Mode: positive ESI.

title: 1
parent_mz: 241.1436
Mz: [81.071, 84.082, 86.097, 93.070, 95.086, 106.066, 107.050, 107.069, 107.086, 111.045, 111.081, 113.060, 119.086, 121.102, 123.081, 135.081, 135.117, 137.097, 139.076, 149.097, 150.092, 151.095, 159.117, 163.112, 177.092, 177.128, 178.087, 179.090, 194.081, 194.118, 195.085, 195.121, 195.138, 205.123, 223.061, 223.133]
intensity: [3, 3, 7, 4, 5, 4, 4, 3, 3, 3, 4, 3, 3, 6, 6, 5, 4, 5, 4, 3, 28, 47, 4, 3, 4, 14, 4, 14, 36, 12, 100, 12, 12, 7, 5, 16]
Composition C13H21O4+; not identified further. A better scan would help confirm this. Much of the strong signal is not assigned to this ion. RT = 11.2 min

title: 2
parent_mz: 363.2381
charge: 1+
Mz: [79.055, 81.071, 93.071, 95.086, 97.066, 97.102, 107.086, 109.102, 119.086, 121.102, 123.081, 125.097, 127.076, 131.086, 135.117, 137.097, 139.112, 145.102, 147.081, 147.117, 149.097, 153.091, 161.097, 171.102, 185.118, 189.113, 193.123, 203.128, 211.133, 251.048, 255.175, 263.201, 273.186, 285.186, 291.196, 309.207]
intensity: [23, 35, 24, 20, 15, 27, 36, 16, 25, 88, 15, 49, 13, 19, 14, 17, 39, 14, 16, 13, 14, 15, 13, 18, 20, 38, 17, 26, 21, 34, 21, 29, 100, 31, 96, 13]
C18H35O7+; most likely C18H34O7 as [M+H]+. No structure assigned. RT = 11.3 min.
Peak assignments: m/z 309.207 C18H29O4+ loss of 3 H2O; m/z 291.196 C18H27O3+ loss of H8O4; m/z 273.186 C18H25O2+ loss of H10O5; m/z 263.201 C17H27O2+; m/z 203.128 C10H19O4+; m/z 193.123 C12H17O2+; m/z 189.113 C9H17O4+; m/z 185.118 C10H17O3+; m/z 171.102 C9H15O3+; m/z 161.097 C11H13O+; m/z 153.091 C9H13O2+; m/z 149.097 C10H13O+; m/z 147.117 C11H15+; m/z 147.081 C10H11O+; m/z 145.102 C11H13+; m/z 139.112 C9H15O+; m/z 137.097 C9H13O+; m/z 135.117 C10H15+; m/z 131.086 C10H11+; m/z 127.076 C7H11O2+; m/z 125.097 C8H13O+; m/z 123.081 C8H11O+; m/z 121.102 C9H13+; m/z 119.086 C9H11+; m/z 109.102 C8H13+; m/z 107.086 C8H11+; m/z 97.102 C7H13+; m/z 97.066 C6H9O+; m/z 95.086 C7H11+; m/z 93.071 C7H9+; m/z 81.071 C6H9+; m/z 79.055 C6H7+

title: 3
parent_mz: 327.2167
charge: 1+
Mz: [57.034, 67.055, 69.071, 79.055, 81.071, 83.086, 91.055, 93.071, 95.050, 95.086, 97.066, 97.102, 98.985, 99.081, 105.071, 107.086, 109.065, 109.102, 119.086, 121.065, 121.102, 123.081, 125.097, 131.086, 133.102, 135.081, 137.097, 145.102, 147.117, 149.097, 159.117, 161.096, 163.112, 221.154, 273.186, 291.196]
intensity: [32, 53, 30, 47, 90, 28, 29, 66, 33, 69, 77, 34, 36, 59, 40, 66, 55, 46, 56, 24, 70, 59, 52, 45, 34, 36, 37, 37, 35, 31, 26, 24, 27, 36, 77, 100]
C18H31O5+; most likely C18H30O5 as [M+H]+. No structure assigned. RT = 11.3 min.
Peak assignments: m/z 291.196 C18H27O3+ loss of 2 H2O; m/z 273.186 C18H25O2+ loss of 3 H2O; m/z 221.154 C14H21O2+; m/z 163.112 C11H15O+; m/z 161.096 C11H13O+; m/z 159.117 C12H15+; m/z 149.097 C10H13O+; m/z 147.117 C11H15+; m/z 145.102 C11H13+; m/z 137.097 C9H13O+; m/z 135.081 C9H11O+; m/z 133.102 C10H13+; m/z 131.086 C10H11+; m/z 125.097 C8H13O+; m/z 123.081 C8H11O+; m/z 121.102 C9H13+; m/z 121.065 C8H9O+; m/z 119.086 C9H11+; m/z 109.102 C8H13+; m/z 109.065 C7H9O+; m/z 107.086 C8H11+; m/z 105.071 C8H9+; m/z 99.081 C6H11O+; m/z 97.102 C7H13+; m/z 97.066 C6H9O+; m/z 95.086 C7H11+; m/z 95.050 C6H7O+; m/z 93.071 C7H9+; m/z 91.055 C7H7+; m/z 83.086 C6H11+; m/z 81.071 C6H9+; m/z 79.055 C6H7+; m/z 69.071 C5H9+; m/z 67.055 C5H7+; m/z 57.034 C3H5O+

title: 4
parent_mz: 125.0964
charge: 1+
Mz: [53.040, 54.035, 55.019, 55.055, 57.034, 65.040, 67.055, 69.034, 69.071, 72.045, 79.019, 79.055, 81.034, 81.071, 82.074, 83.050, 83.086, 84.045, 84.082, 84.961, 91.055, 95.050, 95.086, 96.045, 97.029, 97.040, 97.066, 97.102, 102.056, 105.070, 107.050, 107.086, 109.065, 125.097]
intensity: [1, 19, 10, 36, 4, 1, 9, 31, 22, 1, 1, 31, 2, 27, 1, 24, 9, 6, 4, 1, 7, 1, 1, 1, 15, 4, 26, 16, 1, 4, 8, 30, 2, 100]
Losses from the precursor: H2O to 107.086, C2H4 to 97.066, C2H6O to 79.055, C4H8 to 69.034. Low-mass fragments fit 107.086 C8H11+, 97.102 C7H13+, 97.066 C6H9O+, 84.082 C5H10N+, 83.086 C6H11+, 83.050 C5H7O+, 81.071 C6H9+, 79.055 C6H7+, 69.071 C5H9+, 69.034 C4H5O+, 67.055 C5H7+, 57.034 C3H5O+, 55.055 C4H7+, 55.019 C3H3O+, 54.035 C3H4N+. No confident formula. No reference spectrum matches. RT = 11.3 min

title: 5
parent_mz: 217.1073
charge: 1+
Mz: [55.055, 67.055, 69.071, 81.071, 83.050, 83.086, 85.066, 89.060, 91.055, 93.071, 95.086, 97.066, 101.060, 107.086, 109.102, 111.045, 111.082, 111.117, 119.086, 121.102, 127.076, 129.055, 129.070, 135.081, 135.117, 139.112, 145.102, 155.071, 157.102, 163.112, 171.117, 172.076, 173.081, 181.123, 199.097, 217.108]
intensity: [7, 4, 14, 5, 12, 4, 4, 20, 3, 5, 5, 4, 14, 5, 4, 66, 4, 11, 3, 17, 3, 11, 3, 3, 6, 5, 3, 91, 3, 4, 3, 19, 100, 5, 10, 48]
C10H17O5+; most likely C10H16O5 as [M+H]+. No structure assigned. RT = 11.3 min.
Peak assignments: m/z 217.108 C10H17O5+ precursor; m/z 199.097 C10H15O4+ loss of H2O; m/z 173.081 C8H13O4+ loss of C2H4O; m/z 155.071 C8H11O3+ loss of C2H6O2; m/z 139.112 C9H15O+ loss of CH2O4; m/z 129.055 C6H9O3+ loss of C4H8O2; m/z 121.102 C9H13+ loss of CH4O5; m/z 111.117 C8H15+; m/z 111.082 C7H11O+; m/z 111.045 C6H7O2+; m/z 107.086 C8H11+; m/z 101.060 C5H9O2+; m/z 95.086 C7H11+; m/z 93.071 C7H9+; m/z 89.060 C4H9O2+; m/z 83.086 C6H11+; m/z 83.050 C5H7O+; m/z 81.071 C6H9+; m/z 69.071 C5H9+; m/z 67.055 C5H7+; m/z 55.055 C4H7+
Structure candidates, most likely first: Lactone G (AA-DEG), O=C1CCCCC(=O)OCCOCCO1 as [M+H]+, p=30%; bis(2-hydroxyethyl) hexanedioate, O=C(CCCCC(=O)OCCO)OCCO as [M+H-H2O]+, p=10%; 6-[2-(2-hydroxyethoxy)ethoxy]-6-oxohexanoic acid, O=C(O)CCCCC(=O)OCCOCCO as [M+H-H2O]+, p=9%; none of these, p=51%

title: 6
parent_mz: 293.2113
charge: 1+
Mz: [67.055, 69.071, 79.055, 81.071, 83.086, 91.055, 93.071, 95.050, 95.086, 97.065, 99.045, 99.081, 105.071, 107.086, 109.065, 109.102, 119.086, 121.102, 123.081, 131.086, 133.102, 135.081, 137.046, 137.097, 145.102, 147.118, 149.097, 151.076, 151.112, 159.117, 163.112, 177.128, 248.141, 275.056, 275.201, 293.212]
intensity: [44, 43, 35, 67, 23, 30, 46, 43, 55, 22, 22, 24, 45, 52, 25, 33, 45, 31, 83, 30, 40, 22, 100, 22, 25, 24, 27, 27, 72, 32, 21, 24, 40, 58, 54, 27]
Losses from the precursor: H2O to 275.201. Low-mass fragments fit 159.117 C12H15+, 147.118 C11H15+, 145.102 C11H13+, 135.081 C9H11O+, 133.102 C10H13+, 131.086 C10H11+, 121.102 C9H13+, 119.086 C9H11+, 109.102 C8H13+, 109.065 C7H9O+, 107.086 C8H11+, 105.071 C8H9+, 99.081 C6H11O+, 99.045 C5H7O2+, 97.065 C6H9O+, 95.086 C7H11+, 95.050 C6H7O+, 93.071 C7H9+, 91.055 C7H7+, 83.086 C6H11+, 81.071 C6H9+, 79.055 C6H7+, 69.071 C5H9+, 67.055 C5H7+. No confident formula. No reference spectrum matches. RT = 11.3 min

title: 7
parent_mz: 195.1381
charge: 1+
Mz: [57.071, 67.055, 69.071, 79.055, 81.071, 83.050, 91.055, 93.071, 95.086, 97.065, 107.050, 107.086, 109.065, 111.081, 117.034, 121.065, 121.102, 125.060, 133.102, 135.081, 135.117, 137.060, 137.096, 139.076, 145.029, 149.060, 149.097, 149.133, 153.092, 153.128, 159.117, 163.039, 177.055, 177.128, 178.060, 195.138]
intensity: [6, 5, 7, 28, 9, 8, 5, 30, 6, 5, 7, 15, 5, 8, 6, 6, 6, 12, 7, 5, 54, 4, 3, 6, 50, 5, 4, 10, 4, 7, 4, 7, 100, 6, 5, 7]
Composition C12H19O2+; not identified further. Much of the strong signal is not assigned to this ion. RT = 11.4 min

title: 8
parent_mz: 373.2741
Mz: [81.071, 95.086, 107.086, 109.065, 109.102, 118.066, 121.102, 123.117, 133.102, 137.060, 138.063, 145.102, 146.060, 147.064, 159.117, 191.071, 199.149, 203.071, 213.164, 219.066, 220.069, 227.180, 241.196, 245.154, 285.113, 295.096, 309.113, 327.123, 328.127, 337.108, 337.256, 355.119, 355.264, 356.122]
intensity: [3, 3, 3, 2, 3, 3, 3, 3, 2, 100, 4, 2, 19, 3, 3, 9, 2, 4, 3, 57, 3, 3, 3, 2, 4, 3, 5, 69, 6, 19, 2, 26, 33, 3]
[M+H-2H2O]+ of C24H40O5; a weak lead is cholic acid, CC(CCC(=O)O)C1CCC2C3C(O)CC4CC(O)CCC4(C)C3CC(O)C12C or something close to it. Much of the strong signal is not assigned to this ion. RT = 11.4 min

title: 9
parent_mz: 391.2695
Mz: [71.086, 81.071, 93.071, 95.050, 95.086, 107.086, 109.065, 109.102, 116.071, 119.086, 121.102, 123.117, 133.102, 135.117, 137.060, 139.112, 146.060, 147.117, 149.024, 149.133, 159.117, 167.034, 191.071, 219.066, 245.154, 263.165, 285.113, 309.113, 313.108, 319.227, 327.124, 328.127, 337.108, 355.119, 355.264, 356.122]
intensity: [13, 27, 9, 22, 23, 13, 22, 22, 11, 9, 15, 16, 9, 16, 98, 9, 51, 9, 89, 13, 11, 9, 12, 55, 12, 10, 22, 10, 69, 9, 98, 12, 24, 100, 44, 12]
Ion formula probably C20H39O7+. Another ion of the same compound would help confirm this. Much of the strong signal is not assigned to this ion. RT = 11.5 min

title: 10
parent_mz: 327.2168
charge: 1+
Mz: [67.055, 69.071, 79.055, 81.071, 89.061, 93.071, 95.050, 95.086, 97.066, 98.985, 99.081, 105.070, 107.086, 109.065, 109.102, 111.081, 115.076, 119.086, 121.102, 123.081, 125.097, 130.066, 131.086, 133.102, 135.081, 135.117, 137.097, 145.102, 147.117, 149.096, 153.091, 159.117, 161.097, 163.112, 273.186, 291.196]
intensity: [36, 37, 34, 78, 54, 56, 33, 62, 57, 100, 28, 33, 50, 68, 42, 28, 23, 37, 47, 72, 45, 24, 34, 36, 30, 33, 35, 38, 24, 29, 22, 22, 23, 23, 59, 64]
C18H31O5+; most likely C18H30O5 as [M+H]+. No structure assigned. RT = 11.5 min.
Peak assignments: m/z 291.196 C18H27O3+ loss of 2 H2O; m/z 273.186 C18H25O2+ loss of 3 H2O; m/z 163.112 C11H15O+; m/z 161.097 C11H13O+; m/z 159.117 C12H15+; m/z 153.091 C9H13O2+; m/z 149.096 C10H13O+; m/z 147.117 C11H15+; m/z 145.102 C11H13+; m/z 137.097 C9H13O+; m/z 135.117 C10H15+; m/z 135.081 C9H11O+; m/z 133.102 C10H13+; m/z 131.086 C10H11+; m/z 125.097 C8H13O+; m/z 123.081 C8H11O+; m/z 121.102 C9H13+; m/z 119.086 C9H11+; m/z 115.076 C6H11O2+; m/z 111.081 C7H11O+; m/z 109.102 C8H13+; m/z 109.065 C7H9O+; m/z 107.086 C8H11+; m/z 105.070 C8H9+; m/z 99.081 C6H11O+; m/z 97.066 C6H9O+; m/z 95.086 C7H11+; m/z 95.050 C6H7O+; m/z 93.071 C7H9+; m/z 81.071 C6H9+; m/z 79.055 C6H7+; m/z 69.071 C5H9+; m/z 67.055 C5H7+

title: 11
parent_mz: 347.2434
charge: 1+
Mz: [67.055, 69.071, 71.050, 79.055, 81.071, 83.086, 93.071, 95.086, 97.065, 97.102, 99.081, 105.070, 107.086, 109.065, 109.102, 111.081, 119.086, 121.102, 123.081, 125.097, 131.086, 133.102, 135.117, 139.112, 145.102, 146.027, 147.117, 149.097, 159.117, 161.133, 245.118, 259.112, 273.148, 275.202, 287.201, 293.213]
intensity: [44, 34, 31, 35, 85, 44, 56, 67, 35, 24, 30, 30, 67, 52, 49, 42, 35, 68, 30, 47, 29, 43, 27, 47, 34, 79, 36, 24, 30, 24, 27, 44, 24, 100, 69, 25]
Losses from the precursor: 3 H2O to 293.213. Low-mass fragments fit 147.117 C11H15+, 145.102 C11H13+, 135.117 C10H15+, 133.102 C10H13+, 131.086 C10H11+, 121.102 C9H13+, 119.086 C9H11+, 111.081 C7H11O+, 109.102 C8H13+, 109.065 C7H9O+, 107.086 C8H11+, 105.070 C8H9+, 99.081 C6H11O+, 97.102 C7H13+, 97.065 C6H9O+, 95.086 C7H11+, 93.071 C7H9+, 83.086 C6H11+, 81.071 C6H9+, 79.055 C6H7+, 71.050 C4H7O+, 69.071 C5H9+, 67.055 C5H7+. No confident formula. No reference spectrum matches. RT = 11.6 min

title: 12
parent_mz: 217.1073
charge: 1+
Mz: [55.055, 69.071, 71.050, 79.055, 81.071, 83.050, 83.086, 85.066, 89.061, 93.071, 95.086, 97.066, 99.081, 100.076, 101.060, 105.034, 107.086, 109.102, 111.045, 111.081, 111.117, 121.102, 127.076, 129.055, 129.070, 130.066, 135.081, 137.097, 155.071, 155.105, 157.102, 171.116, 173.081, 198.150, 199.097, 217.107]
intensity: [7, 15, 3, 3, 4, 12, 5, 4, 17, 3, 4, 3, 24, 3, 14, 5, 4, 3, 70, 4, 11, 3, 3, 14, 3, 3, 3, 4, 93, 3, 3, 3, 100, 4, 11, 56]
[M+H]+ of C10H16O5; best candidate, uncertain: Lactone G (AA-DEG), O=C1CCCCC(=O)OCCOCCO1. RT = 11.6 min.
Peak assignments: m/z 217.107 C10H17O5+ precursor; m/z 199.097 C10H15O4+ loss of H2O; m/z 173.081 C8H13O4+ loss of C2H4O; m/z 155.071 C8H11O3+ loss of C2H6O2; m/z 137.097 C9H13O+ loss of CH4O4; m/z 129.055 C6H9O3+ loss of C4H8O2; m/z 111.117 C8H15+; m/z 111.045 C6H7O2+; m/z 107.086 C8H11+; m/z 105.034 C7H5O+; m/z 101.060 C5H9O2+; m/z 99.081 C6H11O+; m/z 95.086 C7H11+; m/z 89.061 C4H9O2+; m/z 85.066 C5H9O+; m/z 83.086 C6H11+; m/z 83.050 C5H7O+; m/z 69.071 C5H9+; m/z 55.055 C4H7+
Structure candidates for C10H16O5 [M+H]+, most likely first: Lactone G (AA-DEG), O=C1CCCCC(=O)OCCOCCO1, p=59%; none of these, p=41%

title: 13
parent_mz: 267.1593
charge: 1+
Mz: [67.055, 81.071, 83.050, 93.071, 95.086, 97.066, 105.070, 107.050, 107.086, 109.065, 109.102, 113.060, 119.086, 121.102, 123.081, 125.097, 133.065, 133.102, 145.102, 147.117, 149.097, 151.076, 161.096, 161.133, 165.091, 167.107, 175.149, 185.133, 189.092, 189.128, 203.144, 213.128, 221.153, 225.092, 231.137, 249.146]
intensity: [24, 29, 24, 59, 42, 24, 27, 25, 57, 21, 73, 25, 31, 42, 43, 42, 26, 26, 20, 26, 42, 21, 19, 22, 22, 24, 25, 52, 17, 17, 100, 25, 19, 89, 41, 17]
C15H23O4+; most likely C15H22O4 as [M+H]+. No structure assigned. RT = 11.7 min.
Peak assignments: m/z 213.128 C15H17O+ loss of 3 H2O; m/z 203.144 C14H19O+ loss of CH2O2 + H2O; m/z 189.128 C13H17O+ loss of C2H6O3; m/z 189.092 C12H13O2+ loss of C3H10O2; m/z 185.133 C14H17+ loss of CH6O4; m/z 175.149 C13H19+ loss of C2H4O4; m/z 167.107 C10H15O2+; m/z 165.091 C10H13O2+; m/z 161.133 C12H17+; m/z 161.096 C11H13O+; m/z 151.076 C9H11O2+; m/z 149.097 C10H13O+; m/z 147.117 C11H15+; m/z 145.102 C11H13+; m/z 133.102 C10H13+; m/z 133.065 C9H9O+; m/z 125.097 C8H13O+; m/z 123.081 C8H11O+; m/z 121.102 C9H13+; m/z 119.086 C9H11+; m/z 113.060 C6H9O2+; m/z 109.102 C8H13+; m/z 109.065 C7H9O+; m/z 107.086 C8H11+; m/z 107.050 C7H7O+; m/z 105.070 C8H9+; m/z 97.066 C6H9O+; m/z 95.086 C7H11+; m/z 93.071 C7H9+; m/z 83.050 C5H7O+; m/z 81.071 C6H9+; m/z 67.055 C5H7+
Structure candidates, most likely first: 2,6,10-trimethyldodeca-2,6,10-trienedioic acid, CC(=CCCC(C)=CC(=O)O)CCC=C(C)C(=O)O as [M+H]+, p=5%; CC(C=CC1(O)C(C)=CC(O)CC1(C)C)=CC(=O)O as [M+H]+, p=3%; Dihydroartemisinin, CC1CCC2C(C)C(O)OC3OC4(C)CCC1C32OO4 as [M+H-H2O]+, p=3%; none of these, p=89%

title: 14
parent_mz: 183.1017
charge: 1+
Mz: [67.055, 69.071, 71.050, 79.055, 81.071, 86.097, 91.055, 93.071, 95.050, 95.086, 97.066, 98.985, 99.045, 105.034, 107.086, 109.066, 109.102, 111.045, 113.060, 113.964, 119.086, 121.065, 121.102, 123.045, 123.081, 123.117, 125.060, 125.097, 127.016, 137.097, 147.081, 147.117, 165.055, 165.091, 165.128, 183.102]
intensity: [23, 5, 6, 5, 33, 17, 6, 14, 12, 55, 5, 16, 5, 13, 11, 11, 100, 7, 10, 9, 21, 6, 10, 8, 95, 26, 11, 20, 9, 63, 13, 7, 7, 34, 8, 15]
Losses from the precursor: H2O to 165.091, CH2O2 to 137.097, C2H4O2 to 123.081, C2H2O3 to 109.102. Low-mass fragments fit 123.117 C9H15+, 123.045 C7H7O2+, 121.102 C9H13+, 119.086 C9H11+, 109.102 C8H13+, 109.066 C7H9O+, 107.086 C8H11+, 99.045 C5H7O2+, 95.086 C7H11+, 95.050 C6H7O+, 93.071 C7H9+, 91.055 C7H7+, 81.071 C6H9+, 79.055 C6H7+, 71.050 C4H7O+, 69.071 C5H9+, 67.055 C5H7+. No confident formula. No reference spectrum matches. RT = 11.7 min

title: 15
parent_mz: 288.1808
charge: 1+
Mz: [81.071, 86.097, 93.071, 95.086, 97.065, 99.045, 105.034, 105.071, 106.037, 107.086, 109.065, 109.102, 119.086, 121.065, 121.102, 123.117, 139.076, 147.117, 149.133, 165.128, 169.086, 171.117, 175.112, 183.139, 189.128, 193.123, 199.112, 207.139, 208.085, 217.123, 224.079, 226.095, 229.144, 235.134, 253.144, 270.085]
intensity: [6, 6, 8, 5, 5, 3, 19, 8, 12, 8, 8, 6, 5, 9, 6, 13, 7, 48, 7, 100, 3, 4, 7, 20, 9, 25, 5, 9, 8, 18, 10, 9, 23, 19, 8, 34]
Ion formula probably C14H26NO5+. RT = 11.8 min.
Peak assignments: m/z 253.144 C14H21O4+ loss of H2O + NH3; m/z 235.134 C14H19O3+ loss of 2 H2O + NH3; m/z 229.144 C12H21O4+ loss of C2H5NO; m/z 217.123 C14H17O2+ loss of H9NO3; m/z 207.139 C13H19O2+ loss of CH7NO3; m/z 199.112 C14H15O+ loss of H11NO4; m/z 193.123 C12H17O2+ loss of C2H9NO3; m/z 189.128 C13H17O+ loss of CH9NO4; m/z 183.139 C11H19O2+; m/z 175.112 C12H15O+; m/z 165.128 C11H17O+; m/z 149.133 C11H17+; m/z 147.117 C11H15+; m/z 139.076 C8H11O2+; m/z 123.117 C9H15+; m/z 121.102 C9H13+; m/z 121.065 C8H9O+; m/z 119.086 C9H11+; m/z 109.102 C8H13+; m/z 109.065 C7H9O+; m/z 107.086 C8H11+; m/z 105.071 C8H9+; m/z 105.034 C7H5O+; m/z 97.065 C6H9O+; m/z 95.086 C7H11+; m/z 93.071 C7H9+; m/z 86.097 C5H12N+; m/z 81.071 C6H9+

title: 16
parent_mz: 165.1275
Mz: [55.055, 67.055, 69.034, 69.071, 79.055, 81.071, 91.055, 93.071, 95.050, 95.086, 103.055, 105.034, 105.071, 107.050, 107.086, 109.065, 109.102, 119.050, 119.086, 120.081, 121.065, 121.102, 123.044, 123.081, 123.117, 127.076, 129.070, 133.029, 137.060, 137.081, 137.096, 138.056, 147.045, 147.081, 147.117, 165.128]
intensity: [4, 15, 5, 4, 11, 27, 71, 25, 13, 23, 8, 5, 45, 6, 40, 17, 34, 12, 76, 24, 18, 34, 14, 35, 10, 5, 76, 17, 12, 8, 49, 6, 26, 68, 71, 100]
Losses from the precursor: H2O to 147.117, C2H4 to 137.096, C3H6 to 123.081, C2H6O to 119.086. Low-mass fragments fit 147.117 C11H15+, 123.117 C9H15+, 121.102 C9H13+, 120.081 C8H10N+, 119.086 C9H11+, 109.102 C8H13+, 107.086 C8H11+, 107.050 C7H7O+, 105.071 C8H9+, 95.086 C7H11+, 95.050 C6H7O+, 93.071 C7H9+, 91.055 C7H7+, 81.071 C6H9+, 79.055 C6H7+, 69.071 C5H9+, 69.034 C4H5O+, 67.055 C5H7+, 55.055 C4H7+. No confident formula. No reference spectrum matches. RT = 11.8 min

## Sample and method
Organism: Mus musculus
Acquired on: Q-Exactive
Study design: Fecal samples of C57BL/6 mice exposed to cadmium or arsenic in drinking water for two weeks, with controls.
Time: 2 weeks exposure
Medium: drinking water
Strain: C57BL/6
Method: nanoLC Q-Exactive positive DDA
Material: feces
Study: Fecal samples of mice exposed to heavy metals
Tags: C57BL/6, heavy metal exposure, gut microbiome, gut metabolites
